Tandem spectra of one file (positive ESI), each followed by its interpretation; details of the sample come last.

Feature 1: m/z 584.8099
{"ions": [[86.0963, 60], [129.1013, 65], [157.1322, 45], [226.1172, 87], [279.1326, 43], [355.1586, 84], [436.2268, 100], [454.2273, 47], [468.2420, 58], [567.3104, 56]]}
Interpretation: Low-mass fragments fit 86.0963 C5H12N+. No formula scored well. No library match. tR 4.0 min.

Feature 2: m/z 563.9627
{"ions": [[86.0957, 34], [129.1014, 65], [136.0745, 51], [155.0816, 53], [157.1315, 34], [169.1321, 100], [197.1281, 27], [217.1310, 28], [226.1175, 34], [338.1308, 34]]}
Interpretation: Low-mass fragments fit 86.0957 C5H12N+. No formula scored well. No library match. tR 4.0 min.

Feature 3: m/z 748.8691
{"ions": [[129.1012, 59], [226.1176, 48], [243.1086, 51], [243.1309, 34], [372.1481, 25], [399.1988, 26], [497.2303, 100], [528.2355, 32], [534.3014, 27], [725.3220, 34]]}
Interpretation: No formula scored well. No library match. tR 4.0 min.

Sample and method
Source given for the study: food metagenome
MS platform: maXis
Preparation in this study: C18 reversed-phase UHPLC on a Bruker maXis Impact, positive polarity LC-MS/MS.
Study design: A test dataset of diverse food samples (plant, meat, dairy, fish, processed foods) analysed by untargeted LC-MS/MS for a food ontology and metabolomics workshop. Each run is a different food item; no experimental intervention is designed.
Sample: method: maXis Impact C18 RP-UHPLC positive mode; material: cheese, brie; setting: food
Data set: GFOP CMI workshop test data
